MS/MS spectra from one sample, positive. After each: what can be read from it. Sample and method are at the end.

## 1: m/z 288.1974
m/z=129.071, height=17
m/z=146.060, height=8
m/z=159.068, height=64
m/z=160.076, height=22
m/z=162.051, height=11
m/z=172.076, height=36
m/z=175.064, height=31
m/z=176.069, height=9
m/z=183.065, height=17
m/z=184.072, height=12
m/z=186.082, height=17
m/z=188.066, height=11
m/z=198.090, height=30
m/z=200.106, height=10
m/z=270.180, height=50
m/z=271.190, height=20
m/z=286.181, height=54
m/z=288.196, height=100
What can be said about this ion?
Composition C18H26NO2+; not identified further. Eluted at 3.7 min.

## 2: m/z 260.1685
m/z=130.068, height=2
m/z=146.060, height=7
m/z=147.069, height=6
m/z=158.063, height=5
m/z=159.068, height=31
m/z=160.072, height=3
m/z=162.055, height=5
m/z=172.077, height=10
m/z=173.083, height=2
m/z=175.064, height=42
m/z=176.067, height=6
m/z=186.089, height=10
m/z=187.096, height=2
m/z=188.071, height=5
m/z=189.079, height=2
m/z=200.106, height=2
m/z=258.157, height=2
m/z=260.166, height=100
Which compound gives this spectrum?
Probably not a sample metabolite as such: calcium adduct ion, CaC15H26N+. Eluted at 3.7 min.

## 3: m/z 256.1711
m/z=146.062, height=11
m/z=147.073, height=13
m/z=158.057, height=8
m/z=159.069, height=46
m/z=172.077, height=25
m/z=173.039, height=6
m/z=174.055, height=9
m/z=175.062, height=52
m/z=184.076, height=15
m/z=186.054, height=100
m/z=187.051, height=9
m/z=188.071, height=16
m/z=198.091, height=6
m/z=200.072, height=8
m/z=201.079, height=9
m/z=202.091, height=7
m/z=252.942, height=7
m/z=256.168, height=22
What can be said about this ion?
Tentative composition C17H22NO+. Much of the strong signal is not assigned to this ion. Eluted at 4.1 min.

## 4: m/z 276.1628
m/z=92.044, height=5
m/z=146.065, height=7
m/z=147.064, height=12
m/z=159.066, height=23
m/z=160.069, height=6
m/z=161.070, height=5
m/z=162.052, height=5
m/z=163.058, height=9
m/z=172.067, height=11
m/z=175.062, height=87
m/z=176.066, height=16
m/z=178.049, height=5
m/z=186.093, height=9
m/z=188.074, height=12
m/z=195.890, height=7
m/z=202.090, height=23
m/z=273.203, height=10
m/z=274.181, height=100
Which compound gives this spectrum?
Tentative composition C16H22NO3+. A better scan would help confirm this. Much of the strong signal is not assigned to this ion. Eluted at 4.1 min.

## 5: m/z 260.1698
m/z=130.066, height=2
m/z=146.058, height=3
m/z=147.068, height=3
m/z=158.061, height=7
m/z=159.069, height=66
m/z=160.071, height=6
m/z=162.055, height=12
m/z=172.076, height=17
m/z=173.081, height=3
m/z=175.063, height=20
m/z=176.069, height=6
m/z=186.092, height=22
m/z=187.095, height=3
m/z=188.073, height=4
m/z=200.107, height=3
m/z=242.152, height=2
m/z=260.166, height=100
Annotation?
Probably not a sample metabolite as such: calcium adduct ion, CaC15H26N+. Eluted at 3.9 min.

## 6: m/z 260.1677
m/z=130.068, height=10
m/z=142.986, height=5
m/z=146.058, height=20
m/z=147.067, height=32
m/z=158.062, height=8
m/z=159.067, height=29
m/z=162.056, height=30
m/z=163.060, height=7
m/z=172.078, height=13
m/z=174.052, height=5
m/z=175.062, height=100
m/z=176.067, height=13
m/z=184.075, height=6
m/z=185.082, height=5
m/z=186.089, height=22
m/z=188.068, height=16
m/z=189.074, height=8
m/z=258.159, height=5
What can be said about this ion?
Probably not a sample metabolite as such: calcium adduct ion, CaC15H26N+. Eluted at 3.4 min.

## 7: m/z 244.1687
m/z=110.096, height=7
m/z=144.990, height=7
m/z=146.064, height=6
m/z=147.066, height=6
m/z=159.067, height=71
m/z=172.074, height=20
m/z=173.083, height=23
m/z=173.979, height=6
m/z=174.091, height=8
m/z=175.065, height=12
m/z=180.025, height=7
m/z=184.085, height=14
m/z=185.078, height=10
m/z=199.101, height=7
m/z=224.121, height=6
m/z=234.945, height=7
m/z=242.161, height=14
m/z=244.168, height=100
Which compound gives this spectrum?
Ion C16H22NO+, likely [M+H]+ of C16H21NO; structure open. Eluted at 3.5 min.
Structure candidates for C16H21NO [M+H]+, most likely first: HHQ, CCCCCCCc1cc(=O)c2ccccc2[nH]1 (25%); 2-(5-methylhexyl)-1H-quinolin-4-one, CC(C)CCCCc1cc(=O)c2ccccc2[nH]1 (18%); something else (57%)

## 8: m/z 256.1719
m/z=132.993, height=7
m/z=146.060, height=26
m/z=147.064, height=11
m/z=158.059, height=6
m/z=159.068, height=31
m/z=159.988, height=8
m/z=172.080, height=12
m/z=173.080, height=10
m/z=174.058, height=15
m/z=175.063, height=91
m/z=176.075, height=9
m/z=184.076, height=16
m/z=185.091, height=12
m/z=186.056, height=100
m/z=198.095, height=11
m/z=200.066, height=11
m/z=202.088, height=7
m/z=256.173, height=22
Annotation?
Tentative composition C17H22NO+. Much of the strong signal is not assigned to this ion. Eluted at 4.0 min.

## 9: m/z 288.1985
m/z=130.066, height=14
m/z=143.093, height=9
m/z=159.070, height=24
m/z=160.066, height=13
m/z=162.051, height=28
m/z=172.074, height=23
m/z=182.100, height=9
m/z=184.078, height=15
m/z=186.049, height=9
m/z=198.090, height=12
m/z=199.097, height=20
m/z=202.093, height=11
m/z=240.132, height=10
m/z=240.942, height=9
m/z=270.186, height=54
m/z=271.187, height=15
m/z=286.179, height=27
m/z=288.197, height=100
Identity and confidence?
Losses from the precursor: H2O to 270.186. Tentative composition C18H26NO2+. Eluted at 3.5 min.

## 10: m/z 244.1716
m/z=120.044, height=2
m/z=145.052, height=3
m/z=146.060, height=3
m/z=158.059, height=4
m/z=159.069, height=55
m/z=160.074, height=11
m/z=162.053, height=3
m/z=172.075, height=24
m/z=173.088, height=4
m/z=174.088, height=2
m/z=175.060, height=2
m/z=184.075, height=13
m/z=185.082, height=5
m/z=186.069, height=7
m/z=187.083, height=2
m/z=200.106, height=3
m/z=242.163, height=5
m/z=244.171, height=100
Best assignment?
Ion C16H22NO+, likely [M+H]+ of C16H21NO; structure open. A better scan would help confirm this. Eluted at 3.7 min.
Structure candidates for C16H21NO [M+H]+, most likely first: HHQ, CCCCCCCc1cc(=O)c2ccccc2[nH]1 (16%); 2-(5-methylhexyl)-1H-quinolin-4-one, CC(C)CCCCc1cc(=O)c2ccccc2[nH]1 (3%); something else (81%)

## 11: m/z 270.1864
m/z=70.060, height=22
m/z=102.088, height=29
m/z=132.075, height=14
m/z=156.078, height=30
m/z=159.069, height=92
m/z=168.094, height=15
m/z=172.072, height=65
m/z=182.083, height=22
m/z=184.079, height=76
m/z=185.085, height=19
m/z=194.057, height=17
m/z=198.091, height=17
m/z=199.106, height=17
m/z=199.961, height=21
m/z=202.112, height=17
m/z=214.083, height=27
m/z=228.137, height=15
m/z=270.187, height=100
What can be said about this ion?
Losses from the precursor: C3H6 to 228.137. Ion C18H24NO+, likely [M+H]+ of C18H23NO; structure open. Much of the strong signal is not assigned to this ion. Eluted at 3.3 min.

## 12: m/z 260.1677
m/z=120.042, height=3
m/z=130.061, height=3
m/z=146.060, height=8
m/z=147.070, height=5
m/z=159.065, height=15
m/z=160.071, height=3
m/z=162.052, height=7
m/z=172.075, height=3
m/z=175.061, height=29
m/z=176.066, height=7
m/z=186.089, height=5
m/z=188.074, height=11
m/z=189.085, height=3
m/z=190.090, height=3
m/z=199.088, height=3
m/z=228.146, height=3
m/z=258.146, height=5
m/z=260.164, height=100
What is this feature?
Probably not a sample metabolite as such: calcium adduct ion, CaC15H26N+. Eluted at 3.4 min.

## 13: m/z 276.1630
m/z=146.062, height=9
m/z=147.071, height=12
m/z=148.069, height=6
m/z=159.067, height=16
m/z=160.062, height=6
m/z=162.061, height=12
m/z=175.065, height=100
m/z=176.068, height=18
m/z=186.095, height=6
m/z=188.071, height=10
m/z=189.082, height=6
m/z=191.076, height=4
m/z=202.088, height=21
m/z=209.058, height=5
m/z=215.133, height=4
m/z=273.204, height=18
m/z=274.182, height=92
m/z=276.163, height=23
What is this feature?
Tentative composition C16H22NO3+. A better scan would help confirm this. Eluted at 4.1 min.

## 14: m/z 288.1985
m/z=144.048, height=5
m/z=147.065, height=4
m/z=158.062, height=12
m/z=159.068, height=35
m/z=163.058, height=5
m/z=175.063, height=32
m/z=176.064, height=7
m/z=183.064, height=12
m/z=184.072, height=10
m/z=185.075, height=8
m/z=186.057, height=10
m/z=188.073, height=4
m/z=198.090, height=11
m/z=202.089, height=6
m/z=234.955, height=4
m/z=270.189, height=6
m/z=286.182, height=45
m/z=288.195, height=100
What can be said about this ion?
Losses from the precursor: H2O to 270.189. Tentative composition C18H26NO2+. Eluted at 3.9 min.

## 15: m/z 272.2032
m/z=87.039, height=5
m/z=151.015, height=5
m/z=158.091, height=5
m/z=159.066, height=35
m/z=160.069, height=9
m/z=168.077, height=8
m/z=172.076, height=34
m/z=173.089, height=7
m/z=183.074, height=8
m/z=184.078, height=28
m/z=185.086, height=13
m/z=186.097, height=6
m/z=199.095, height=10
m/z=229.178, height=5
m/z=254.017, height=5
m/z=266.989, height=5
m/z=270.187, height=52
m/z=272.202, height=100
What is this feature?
Tentative composition C18H26NO+. A better scan would help confirm this. Eluted at 3.5 min.

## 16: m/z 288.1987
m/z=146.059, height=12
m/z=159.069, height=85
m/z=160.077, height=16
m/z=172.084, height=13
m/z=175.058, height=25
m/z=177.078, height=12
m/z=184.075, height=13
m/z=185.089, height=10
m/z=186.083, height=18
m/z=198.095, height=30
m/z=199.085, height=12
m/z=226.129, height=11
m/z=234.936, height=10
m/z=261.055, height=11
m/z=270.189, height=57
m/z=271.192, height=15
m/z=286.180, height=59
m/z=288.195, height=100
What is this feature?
Losses from the precursor: H2O to 270.189. Tentative composition C18H26NO2+. Eluted at 3.5 min.

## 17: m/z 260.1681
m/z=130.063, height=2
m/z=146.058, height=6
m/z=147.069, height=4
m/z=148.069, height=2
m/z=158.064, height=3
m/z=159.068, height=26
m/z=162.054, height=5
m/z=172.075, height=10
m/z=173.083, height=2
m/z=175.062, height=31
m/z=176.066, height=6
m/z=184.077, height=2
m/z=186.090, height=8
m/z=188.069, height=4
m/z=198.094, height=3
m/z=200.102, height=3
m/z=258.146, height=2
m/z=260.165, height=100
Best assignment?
Probably not a sample metabolite as such: calcium adduct ion, CaC15H26N+. Eluted at 3.6 min.

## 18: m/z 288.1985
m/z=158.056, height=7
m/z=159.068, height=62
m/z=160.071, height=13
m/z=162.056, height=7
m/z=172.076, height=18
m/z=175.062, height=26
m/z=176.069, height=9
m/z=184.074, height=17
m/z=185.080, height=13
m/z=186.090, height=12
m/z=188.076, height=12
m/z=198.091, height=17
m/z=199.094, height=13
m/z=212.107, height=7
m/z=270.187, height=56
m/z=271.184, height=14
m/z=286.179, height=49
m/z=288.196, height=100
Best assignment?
Losses from the precursor: H2O to 270.187. Tentative composition C18H26NO2+. Eluted at 3.7 min.

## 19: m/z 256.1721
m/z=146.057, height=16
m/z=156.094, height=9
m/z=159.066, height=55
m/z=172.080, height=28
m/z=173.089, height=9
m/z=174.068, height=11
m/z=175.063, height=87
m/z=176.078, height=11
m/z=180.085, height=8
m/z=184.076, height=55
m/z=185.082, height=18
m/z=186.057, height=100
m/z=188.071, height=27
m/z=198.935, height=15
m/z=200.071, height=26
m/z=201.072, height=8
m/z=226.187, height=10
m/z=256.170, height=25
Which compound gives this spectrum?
Probably not a sample metabolite as such: calcium adduct ion, CaC13H28O2+. Eluted at 4.0 min.

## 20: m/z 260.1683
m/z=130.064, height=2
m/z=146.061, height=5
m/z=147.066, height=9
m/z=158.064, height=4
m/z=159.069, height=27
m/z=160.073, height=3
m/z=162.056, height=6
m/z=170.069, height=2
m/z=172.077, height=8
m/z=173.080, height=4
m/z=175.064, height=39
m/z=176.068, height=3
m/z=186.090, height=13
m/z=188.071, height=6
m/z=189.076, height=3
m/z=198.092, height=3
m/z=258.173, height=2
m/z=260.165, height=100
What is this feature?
Probably not a sample metabolite as such: calcium adduct ion, CaC15H26N+. Eluted at 3.6 min.

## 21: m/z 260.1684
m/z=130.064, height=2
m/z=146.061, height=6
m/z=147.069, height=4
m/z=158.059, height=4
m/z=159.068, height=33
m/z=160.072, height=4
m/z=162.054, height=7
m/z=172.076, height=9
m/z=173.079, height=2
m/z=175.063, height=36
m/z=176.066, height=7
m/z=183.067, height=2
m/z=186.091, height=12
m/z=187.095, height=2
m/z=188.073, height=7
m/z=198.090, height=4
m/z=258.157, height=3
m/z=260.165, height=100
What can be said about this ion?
Probably not a sample metabolite as such: calcium adduct ion, CaC15H26N+. Eluted at 3.8 min.

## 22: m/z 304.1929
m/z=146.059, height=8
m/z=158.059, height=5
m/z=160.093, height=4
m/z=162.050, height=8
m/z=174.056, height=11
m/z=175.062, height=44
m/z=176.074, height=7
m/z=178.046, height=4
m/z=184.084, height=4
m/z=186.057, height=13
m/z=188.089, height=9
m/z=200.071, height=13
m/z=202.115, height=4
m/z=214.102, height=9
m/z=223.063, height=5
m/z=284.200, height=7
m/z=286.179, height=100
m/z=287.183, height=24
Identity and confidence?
Tentative composition C18H26NO3+. A better scan would help confirm this. Eluted at 4.0 min.

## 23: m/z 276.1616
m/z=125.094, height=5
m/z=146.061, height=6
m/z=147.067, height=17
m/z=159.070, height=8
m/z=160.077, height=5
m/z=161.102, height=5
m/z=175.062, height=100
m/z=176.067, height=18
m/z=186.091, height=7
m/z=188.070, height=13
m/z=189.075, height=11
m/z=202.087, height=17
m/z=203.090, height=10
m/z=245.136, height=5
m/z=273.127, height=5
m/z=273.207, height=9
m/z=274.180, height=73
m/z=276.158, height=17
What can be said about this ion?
Ion C16H22NO3+, likely [M+H]+ of C16H21NO3; structure open. A better scan would help confirm this. Eluted at 4.0 min.
Structure candidates, most likely first: 2-heptyl-1,3-dihydroxyquinolin-4-one, CCCCCCCc1c(O)c(=O)c2ccccc2n1O as [M+H]+ (10%); 1-hydroxy-2-(7-hydroxyheptyl)quinolin-1-ium-4-ol, OCCCCCCCc1cc(O)c2ccccc2[n+]1O as [M+H]+ (8%); 3-hydroxy-2-(7-hydroxyheptyl)-1H-quinolin-4-one, OCCCCCCCc1nc2ccccc2c(O)c1O as [M+H]+ (in silico) (8%); something else (74%)

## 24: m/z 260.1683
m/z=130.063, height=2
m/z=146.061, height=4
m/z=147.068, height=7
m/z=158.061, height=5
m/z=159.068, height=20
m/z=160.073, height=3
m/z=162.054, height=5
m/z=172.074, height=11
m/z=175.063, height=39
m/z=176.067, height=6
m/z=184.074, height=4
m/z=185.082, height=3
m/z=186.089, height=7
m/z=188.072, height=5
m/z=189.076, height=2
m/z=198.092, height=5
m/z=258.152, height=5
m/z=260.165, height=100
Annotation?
Probably not a sample metabolite as such: calcium adduct ion, CaC15H26N+. Eluted at 3.8 min.

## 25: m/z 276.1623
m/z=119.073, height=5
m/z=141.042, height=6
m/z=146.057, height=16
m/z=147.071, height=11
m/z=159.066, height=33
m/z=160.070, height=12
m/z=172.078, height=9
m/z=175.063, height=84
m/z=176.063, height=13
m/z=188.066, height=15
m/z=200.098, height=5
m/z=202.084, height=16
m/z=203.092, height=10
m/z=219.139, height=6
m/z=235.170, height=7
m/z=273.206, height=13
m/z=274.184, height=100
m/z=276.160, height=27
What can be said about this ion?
Tentative composition C16H22NO3+. Eluted at 4.1 min.

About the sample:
Species: Pseudomonas aeruginosa
Instrument: microTOF LC
This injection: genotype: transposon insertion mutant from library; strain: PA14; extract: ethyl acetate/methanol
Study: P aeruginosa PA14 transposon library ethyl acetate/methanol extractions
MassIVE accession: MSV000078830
